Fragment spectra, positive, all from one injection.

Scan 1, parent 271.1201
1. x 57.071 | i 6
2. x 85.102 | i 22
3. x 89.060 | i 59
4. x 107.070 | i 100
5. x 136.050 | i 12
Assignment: [M+H]+ of C10H22O6S; best candidate, uncertain: 2-(2-hexoxyethoxy)ethyl hydrogen sulfate, CCCCCCOCCOCCOS(=O)(=O)O. Class: Organic sulfuric acids and derivatives. Confidence 0.69. Retention time: 803 s.
Annotated peaks: m/z 57.071 C4H9+ | m/z 85.102 C6H13+ | m/z 89.060 C4H9O2+ | m/z 107.070 C4H11O3+
Candidates for C10H22O6S [M+H]+, with the chance of each: 0.69 2-(2-hexoxyethoxy)ethyl hydrogen sulfate, CCCCCCOCCOCCOS(=O)(=O)O | 0.31 something else

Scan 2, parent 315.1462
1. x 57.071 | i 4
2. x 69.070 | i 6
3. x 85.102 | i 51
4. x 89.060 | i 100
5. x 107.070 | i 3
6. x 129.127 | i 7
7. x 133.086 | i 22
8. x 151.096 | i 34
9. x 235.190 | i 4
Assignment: Tentatively 2-[2-(2-hexoxyethoxy)ethoxy]ethyl hydrogen sulfate, CCCCCCOCCOCCOCCOS(=O)(=O)O or a related isomer (C12H26O7S, [M+H]+). Class: Organic sulfuric acids and derivatives. Confidence 0.52. Retention time: 803 s.
Annotated peaks: m/z 57.071 C4H9+ | m/z 69.070 C5H9+ | m/z 85.102 C6H13+ | m/z 89.060 C4H9O2+ | m/z 129.127 C8H17O+ | m/z 133.086 C6H13O3+ | m/z 151.096 C6H15O4+ | m/z 235.190 C12H27O4+ (loss of SO3)
Candidates for C12H26O7S [M+H]+, with the chance of each: 0.43 2-[2-(2-hexoxyethoxy)ethoxy]ethyl hydrogen sulfate, CCCCCCOCCOCCOCCOS(=O)(=O)O | 0.57 something else

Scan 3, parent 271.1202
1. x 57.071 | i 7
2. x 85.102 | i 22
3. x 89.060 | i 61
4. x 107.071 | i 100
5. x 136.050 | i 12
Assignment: [M+H]+ of C10H22O6S; best candidate, uncertain: 2-(2-hexoxyethoxy)ethyl hydrogen sulfate, CCCCCCOCCOCCOS(=O)(=O)O. Class: Organic sulfuric acids and derivatives. Confidence 0.69. Retention time: 804 s.
Annotated peaks: m/z 57.071 C4H9+ | m/z 85.102 C6H13+ | m/z 89.060 C4H9O2+ | m/z 107.071 C4H11O3+
Candidates for C10H22O6S [M+H]+, with the chance of each: 0.69 2-(2-hexoxyethoxy)ethyl hydrogen sulfate, CCCCCCOCCOCCOS(=O)(=O)O | 0.31 something else

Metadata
Source given for the study: environmental samples
Sample metadata: method: carboxylic derivatization
Project: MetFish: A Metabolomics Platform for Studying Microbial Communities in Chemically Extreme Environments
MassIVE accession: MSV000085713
